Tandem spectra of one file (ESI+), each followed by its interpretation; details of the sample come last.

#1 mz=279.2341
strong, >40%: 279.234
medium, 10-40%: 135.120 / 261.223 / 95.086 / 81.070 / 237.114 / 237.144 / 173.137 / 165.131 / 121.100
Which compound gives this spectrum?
The ion is C18H31O2+. May be an in-source fragment. tR 6.2 min.

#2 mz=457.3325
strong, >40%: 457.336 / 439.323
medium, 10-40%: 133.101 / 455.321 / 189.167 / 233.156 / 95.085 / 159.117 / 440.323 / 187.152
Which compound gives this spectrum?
The ion is C29H45O4+. tR 6.2 min.

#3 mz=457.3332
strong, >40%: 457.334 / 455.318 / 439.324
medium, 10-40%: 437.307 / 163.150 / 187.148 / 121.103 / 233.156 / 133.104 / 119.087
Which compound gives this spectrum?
The ion is C29H45O4+. Estimated probability 1.00. tR 6.2 min.
Peaks:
  457.334 C29H45O4+ precursor
  439.324 C29H43O3+ (H2O lost)
  233.156 C15H21O2+
  187.148 C14H19+
  163.150 C12H19+
  121.103 C9H13+
  119.087 C9H11+

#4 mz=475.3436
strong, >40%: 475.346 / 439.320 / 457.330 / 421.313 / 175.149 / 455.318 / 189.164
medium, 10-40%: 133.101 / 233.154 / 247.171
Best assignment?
C29H47O5+; most likely C29H46O5 as [M+H]+. No structure assigned. Estimated probability 0.90. tR 6.2 min.
Peaks:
  475.346 C29H47O5+ precursor
  457.330 C29H45O4+ (H2O lost)
  439.320 C29H43O3+ (2 H2O lost)
  421.313 C29H41O2+ (3 H2O lost)
  247.171 C16H23O2+
  233.154 C15H21O2+
  189.164 C14H21+
  175.149 C13H19+
  133.101 C10H13+

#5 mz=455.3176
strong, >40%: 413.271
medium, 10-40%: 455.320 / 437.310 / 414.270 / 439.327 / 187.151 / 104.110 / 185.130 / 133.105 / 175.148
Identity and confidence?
Tentative composition C29H43O4+. Estimated probability 0.59. tR 6.3 min.
Peaks:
  455.320 C29H43O4+ precursor
  437.310 C29H41O3+ (H2O lost)
  413.271 C26H37O4+ (C3H6 lost)
  187.151 C14H19+
  175.148 C13H19+

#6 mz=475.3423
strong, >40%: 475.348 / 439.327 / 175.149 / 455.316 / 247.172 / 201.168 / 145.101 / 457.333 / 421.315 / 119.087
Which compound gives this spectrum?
Tentative composition C29H47O5+. Estimated probability 0.85. tR 6.3 min.
Peaks:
  475.348 C29H47O5+ precursor
  457.333 C29H45O4+ (H2O lost)
  439.327 C29H43O3+ (2 H2O lost)
  421.315 C29H41O2+ (3 H2O lost)
  247.172 C16H23O2+
  175.149 C13H19+
  145.101 C11H13+
  119.087 C9H11+

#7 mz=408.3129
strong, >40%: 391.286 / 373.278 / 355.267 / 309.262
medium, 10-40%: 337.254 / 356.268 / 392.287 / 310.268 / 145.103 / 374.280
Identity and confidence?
Likely 12-Ketolithocholic acid, CC(CCC(=O)O)C1CCC2C3CCC4CC(O)CCC4(C)C3CC(=O)C12C or a close isomer (C24H38O4, [M+NH4]+). Class: Steroids and steroid derivatives. Estimated probability 0.80. tR 6.3 min.
Possible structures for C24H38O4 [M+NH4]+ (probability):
  12-Ketolithocholic acid, CC(CCC(=O)O)C1CCC2C3CCC4CC(O)CCC4(C)C3CC(=O)C12C (47%)
  3a,7k-chenodeoxy-cholic-acid, CC(CCC(=O)O)C1CCC2C3C(=O)CC4CC(O)CCC4(C)C3CCC12C (7%)
  3beta-Hydroxy-11-oxo-5beta-cholan-24-oic Acid, CC(CCC(=O)O)C1CCC2C3CCC4CC(O)CCC4(C)C3C(=O)CC12C (4%)
  CC(CCC(=O)O)C1CCC2C3CCC4CCCCC4(C)C3C(=O)C(O)C12C (3%)
  not listed (39%)
Peaks:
  391.286 C24H39O4+ (NH3 lost)
  373.278 C24H37O3+ (H2O + NH3 lost)
  355.267 C24H35O2+ (2 H2O + NH3 lost)
  337.254 C24H33O+ (H9NO3 lost)
  309.262 C23H33+ (CH9NO4 lost)
  145.103 C11H13+

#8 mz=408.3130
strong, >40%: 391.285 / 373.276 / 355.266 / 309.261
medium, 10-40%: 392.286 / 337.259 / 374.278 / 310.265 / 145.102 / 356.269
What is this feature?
Likely 12-Ketolithocholic acid, CC(CCC(=O)O)C1CCC2C3CCC4CC(O)CCC4(C)C3CC(=O)C12C or a close isomer (C24H38O4, [M+NH4]+). Class: Steroids and steroid derivatives. Estimated probability 0.80. tR 6.3 min.
Possible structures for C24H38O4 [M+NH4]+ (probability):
  12-Ketolithocholic acid, CC(CCC(=O)O)C1CCC2C3CCC4CC(O)CCC4(C)C3CC(=O)C12C (48%)
  3a,7k-chenodeoxy-cholic-acid, CC(CCC(=O)O)C1CCC2C3C(=O)CC4CC(O)CCC4(C)C3CCC12C (7%)
  3beta-Hydroxy-11-oxo-5beta-cholan-24-oic Acid, CC(CCC(=O)O)C1CCC2C3CCC4CC(O)CCC4(C)C3C(=O)CC12C (4%)
  CC(CCC(=O)O)C1CCC2C3CCC4CCCCC4(C)C3C(=O)C(O)C12C (3%)
  not listed (38%)
Peaks:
  391.285 C24H39O4+ (NH3 lost)
  373.276 C24H37O3+ (H2O + NH3 lost)
  355.266 C24H35O2+ (2 H2O + NH3 lost)
  309.261 C23H33+ (CH9NO4 lost)
  145.102 C11H13+

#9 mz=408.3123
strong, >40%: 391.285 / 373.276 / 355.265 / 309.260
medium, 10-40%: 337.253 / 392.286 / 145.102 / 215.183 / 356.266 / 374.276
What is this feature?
Tentatively 12-Ketolithocholic acid, CC(CCC(=O)O)C1CCC2C3CCC4CC(O)CCC4(C)C3CC(=O)C12C (C24H38O4, [M+NH4]+). Estimated probability 0.56. tR 6.3 min.
Possible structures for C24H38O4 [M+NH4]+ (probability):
  12-Ketolithocholic acid, CC(CCC(=O)O)C1CCC2C3CCC4CC(O)CCC4(C)C3CC(=O)C12C (56%)
  7beta-Hydroxy-12-oxo-5beta-cholan-24-oic Acid, CC(CCC(=O)O)C1CCC2C3C(O)CC4CCCCC4(C)C3CC(=O)C12C (7%)
  3a,7k-chenodeoxy-cholic-acid, CC(CCC(=O)O)C1CCC2C3C(=O)CC4CC(O)CCC4(C)C3CCC12C (6%)
  not listed (31%)
Peaks:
  391.285 C24H39O4+ (NH3 lost)
  373.276 C24H37O3+ (H2O + NH3 lost)
  355.265 C24H35O2+ (2 H2O + NH3 lost)
  337.253 C24H33O+ (H9NO3 lost)
  309.260 C23H33+ (CH9NO4 lost)
  215.183 C16H23+
  145.102 C11H13+

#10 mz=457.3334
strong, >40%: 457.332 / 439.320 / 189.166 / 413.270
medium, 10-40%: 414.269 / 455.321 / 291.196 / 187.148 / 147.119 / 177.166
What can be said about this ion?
Tentative composition C29H45O4+. Estimated probability 0.87. tR 6.3 min.
Peaks:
  457.332 C29H45O4+ precursor
  439.320 C29H43O3+ (H2O lost)
  413.270 C26H37O4+ (C3H8 lost)
  291.196 C18H27O3+
  189.166 C14H21+
  187.148 C14H19+
  177.166 C13H21+
  147.119 C11H15+

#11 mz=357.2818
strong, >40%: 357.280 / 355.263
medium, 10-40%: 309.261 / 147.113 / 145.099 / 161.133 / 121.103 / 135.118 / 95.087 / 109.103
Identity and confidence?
The ion is C24H37O2+. This scan alone may not settle the call. tR 6.3 min.

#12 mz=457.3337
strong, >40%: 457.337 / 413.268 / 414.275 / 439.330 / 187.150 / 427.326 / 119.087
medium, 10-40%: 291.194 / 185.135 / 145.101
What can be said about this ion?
Tentative composition C29H45O4+. Estimated probability 0.84. tR 6.3 min.
Peaks:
  457.337 C29H45O4+ precursor
  427.326 C28H43O3+ (CH2O lost)
  413.268 C26H37O4+ (C3H8 lost)
  291.194 C18H27O3+
  187.150 C14H19+
  185.135 C14H17+
  145.101 C11H13+
  119.087 C9H11+

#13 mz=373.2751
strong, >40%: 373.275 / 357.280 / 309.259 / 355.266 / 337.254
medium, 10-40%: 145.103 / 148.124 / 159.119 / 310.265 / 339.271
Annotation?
The ion is C24H37O3+. Class: Steroids and steroid derivatives. Estimated probability 0.97. tR 6.3 min.
Peaks:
  373.275 C24H37O3+ precursor
  355.266 C24H35O2+ (H2O lost)
  337.254 C24H33O+ (2 H2O lost)
  309.259 C23H33+ (CH2O2 + H2O lost)
  159.119 C12H15+
  145.103 C11H13+

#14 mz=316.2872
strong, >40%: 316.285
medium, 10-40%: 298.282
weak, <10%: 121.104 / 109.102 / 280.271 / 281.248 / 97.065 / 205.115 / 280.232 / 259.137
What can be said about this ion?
Tentative composition C18H38NO3+. This scan alone may not settle the call. tR 6.4 min.

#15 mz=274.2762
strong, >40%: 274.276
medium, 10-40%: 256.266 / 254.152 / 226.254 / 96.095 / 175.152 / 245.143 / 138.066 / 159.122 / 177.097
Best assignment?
Tentative composition C16H36NO2+. tR 6.4 min.

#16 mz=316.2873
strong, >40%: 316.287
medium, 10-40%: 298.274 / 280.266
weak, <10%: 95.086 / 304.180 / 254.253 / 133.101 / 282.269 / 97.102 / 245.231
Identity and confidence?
Tentative composition C18H38NO3+. Estimated probability 0.83. tR 6.4 min.
Peaks:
  316.287 C18H38NO3+ precursor
  298.274 C18H36NO2+ (H2O lost)
  280.266 C18H34NO+ (2 H2O lost)
  133.101 C10H13+
  97.102 C7H13+
  95.086 C7H11+

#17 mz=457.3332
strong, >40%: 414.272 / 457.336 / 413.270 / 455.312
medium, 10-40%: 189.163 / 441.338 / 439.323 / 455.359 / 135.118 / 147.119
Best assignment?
Tentative composition C29H45O4+. Estimated probability 0.59. tR 6.4 min.
Possible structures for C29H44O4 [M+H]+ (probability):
  CC(C)=CCCC1=C2C(CC3(C)C2CC(O)C2C4(C)CCC(O)C(C)C4CCC23C)OC1=O (21%)
  not listed (79%)
Peaks:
  457.336 C29H45O4+ precursor
  439.323 C29H43O3+ (H2O lost)
  413.270 C26H37O4+ (C3H8 lost)
  189.163 C14H21+
  147.119 C11H15+
  135.118 C10H15+

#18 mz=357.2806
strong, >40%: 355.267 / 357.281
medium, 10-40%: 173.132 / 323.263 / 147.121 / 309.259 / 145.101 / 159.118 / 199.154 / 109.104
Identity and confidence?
Tentative composition C24H37O2+. Some main peaks are unassigned, so the spectrum may be mixed. tR 6.4 min.

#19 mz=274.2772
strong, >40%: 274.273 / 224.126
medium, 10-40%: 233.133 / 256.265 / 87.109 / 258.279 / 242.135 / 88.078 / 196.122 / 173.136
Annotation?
The ion is C16H36NO2+. This scan alone may not settle the call. tR 6.4 min.

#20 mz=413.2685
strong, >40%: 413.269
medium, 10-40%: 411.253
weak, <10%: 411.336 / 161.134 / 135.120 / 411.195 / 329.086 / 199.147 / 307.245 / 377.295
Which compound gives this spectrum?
Tentative composition C26H37O4+. May be an in-source fragment. tR 6.4 min.

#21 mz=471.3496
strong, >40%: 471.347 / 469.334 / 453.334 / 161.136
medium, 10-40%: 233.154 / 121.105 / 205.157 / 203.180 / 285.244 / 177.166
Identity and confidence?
The ion is C30H47O4+. tR 6.4 min.

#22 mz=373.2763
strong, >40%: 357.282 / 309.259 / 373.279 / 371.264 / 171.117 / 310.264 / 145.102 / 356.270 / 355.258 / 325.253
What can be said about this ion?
Tentative composition C24H37O3+. May be an in-source fragment. Estimated probability 0.83. tR 6.4 min.
Peaks:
  373.279 C24H37O3+ precursor
  325.253 C23H33O+ (CH4O2 lost)
  309.259 C23H33+ (CH2O2 + H2O lost)
  171.117 C13H15+
  145.102 C11H13+

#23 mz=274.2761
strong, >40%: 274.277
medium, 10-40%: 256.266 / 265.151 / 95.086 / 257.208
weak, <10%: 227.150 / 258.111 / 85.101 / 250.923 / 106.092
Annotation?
Tentative composition C16H36NO2+. tR 6.4 min.

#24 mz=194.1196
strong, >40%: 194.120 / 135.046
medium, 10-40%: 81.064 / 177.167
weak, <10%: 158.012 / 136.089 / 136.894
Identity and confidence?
The ion is C11H16NO2+. This scan alone may not settle the call. Estimated probability 0.92. tR 6.4 min.
Peaks:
  194.120 C11H16NO2+ precursor
  135.046 C8H7O2+ (C3H9N lost)

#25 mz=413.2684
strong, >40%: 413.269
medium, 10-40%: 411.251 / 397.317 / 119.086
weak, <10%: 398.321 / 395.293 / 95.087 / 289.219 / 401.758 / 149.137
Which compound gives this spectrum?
Fragments with one fitting formula: 95.087 C7H11+. No confident formula. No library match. tR 6.4 min.

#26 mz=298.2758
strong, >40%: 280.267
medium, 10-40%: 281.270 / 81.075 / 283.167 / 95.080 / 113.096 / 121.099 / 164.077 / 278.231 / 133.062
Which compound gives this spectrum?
The ion is C18H36NO2+. tR 6.4 min.

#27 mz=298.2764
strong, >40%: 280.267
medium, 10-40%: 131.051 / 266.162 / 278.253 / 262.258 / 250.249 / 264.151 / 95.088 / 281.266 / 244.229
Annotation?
The ion is C18H36NO2+. tR 6.4 min.

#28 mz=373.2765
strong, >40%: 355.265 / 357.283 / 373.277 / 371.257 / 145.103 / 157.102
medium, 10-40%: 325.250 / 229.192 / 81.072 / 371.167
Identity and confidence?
Tentative composition C24H37O3+. May be an in-source fragment. tR 6.4 min.

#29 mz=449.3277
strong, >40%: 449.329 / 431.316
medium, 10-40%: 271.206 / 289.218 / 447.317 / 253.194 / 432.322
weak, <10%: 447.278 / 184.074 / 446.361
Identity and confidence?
Tentative composition C27H45O5+. Estimated probability 0.79. tR 6.5 min.
Possible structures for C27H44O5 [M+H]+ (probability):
  Paniculogenin, CC1COC2(OC3CC4C5CC(O)C6CC(O)CCC6(C)C5CCC4(C)C3C2C)C(O)C1 (10%)
  CC1COC(C2(O)OC3CC4C5CCC6CC(O)CCC6(C)C5CC(O)C4(C)C3C2C)C1 (7%)
  CC1C2C(CC3C4CCC5CC(O)CC(O)C5(C)C4CCC32C)OC12CCC(C)(O)CO2 (6%)
  C=C(CO)CCC1(O)OC2CC3C4CCC5CC(O)CCC5(C)C4CC(O)C3(C)C2C1C (4%)
  not listed (73%)
Peaks:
  449.329 C27H45O5+ precursor
  431.316 C27H43O4+ (H2O lost)
  289.218 C19H29O2+
  271.206 C19H27O+

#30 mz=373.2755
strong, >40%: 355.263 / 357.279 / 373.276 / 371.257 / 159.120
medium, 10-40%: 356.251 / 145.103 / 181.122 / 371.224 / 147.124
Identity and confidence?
Tentative composition C24H37O3+. May be an in-source fragment. tR 6.5 min.

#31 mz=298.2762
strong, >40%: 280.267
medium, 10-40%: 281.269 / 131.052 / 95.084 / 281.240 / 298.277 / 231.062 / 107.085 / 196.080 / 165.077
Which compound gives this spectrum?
The ion is C18H36NO2+. Some main peaks are unassigned, so the spectrum may be mixed. tR 6.5 min.

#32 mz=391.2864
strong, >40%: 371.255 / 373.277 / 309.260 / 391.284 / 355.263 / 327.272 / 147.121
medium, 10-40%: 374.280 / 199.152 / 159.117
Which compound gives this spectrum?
The ion is C24H39O4+. Class: Steroids and steroid derivatives. Estimated probability 0.99. tR 6.5 min.
Possible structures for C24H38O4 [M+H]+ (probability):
  12-Ketolithocholic acid, CC(CCC(=O)O)C1CCC2C3CCC4CC(O)CCC4(C)C3CC(=O)C12C (6%)
  3a,7k-chenodeoxy-cholic-acid, CC(CCC(=O)O)C1CCC2C3C(=O)CC4CC(O)CCC4(C)C3CCC12C (4%)
  7beta-Hydroxy-12-oxo-5beta-cholan-24-oic Acid, CC(CCC(=O)O)C1CCC2C3C(O)CC4CCCCC4(C)C3CC(=O)C12C (3%)
  not listed (87%)
Peaks:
  391.284 C24H39O4+ precursor
  373.277 C24H37O3+ (H2O lost)
  355.263 C24H35O2+ (2 H2O lost)
  327.272 C23H35O+ (CH2O2 + H2O lost)
  309.260 C23H33+ (CH6O4 lost)
  159.117 C12H15+

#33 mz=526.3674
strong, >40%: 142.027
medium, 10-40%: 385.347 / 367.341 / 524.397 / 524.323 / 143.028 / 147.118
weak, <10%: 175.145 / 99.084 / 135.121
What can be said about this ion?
Tentative composition C29H53NO5P+. This scan alone may not settle the call. Estimated probability 0.69. tR 6.5 min.
Possible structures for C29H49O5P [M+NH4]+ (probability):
  COP(=O)(O)C(=O)OC1CCC2(C)C(=CCC3C2CCC2(C)C(C(C)CCCC(C)C)CCC32)C1 (13%)
  not listed (87%)
Peaks:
  385.347 C27H45O+
  367.341 C27H43+
  147.118 C11H15+
  142.027 C2H9NO4P+

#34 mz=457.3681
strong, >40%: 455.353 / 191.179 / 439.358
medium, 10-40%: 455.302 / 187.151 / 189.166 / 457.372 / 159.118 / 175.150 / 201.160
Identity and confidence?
C30H49O3+; most likely C30H48O3 as [M+H]+. No structure assigned. Estimated probability 0.90. tR 6.5 min.
Peaks:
  457.372 C30H49O3+ precursor
  439.358 C30H47O2+ (H2O lost)
  191.179 C14H23+
  189.166 C14H21+
  187.151 C14H19+
  175.150 C13H19+
  159.118 C12H15+

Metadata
Organism or sample type: Mus musculus
Instrument: maXis
Study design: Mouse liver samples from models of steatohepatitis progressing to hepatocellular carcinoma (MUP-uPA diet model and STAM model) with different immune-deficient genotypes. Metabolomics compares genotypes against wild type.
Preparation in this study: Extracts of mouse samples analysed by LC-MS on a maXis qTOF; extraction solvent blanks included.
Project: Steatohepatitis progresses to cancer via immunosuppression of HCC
Keywords: HCC, NAFLD, NASH
Accession: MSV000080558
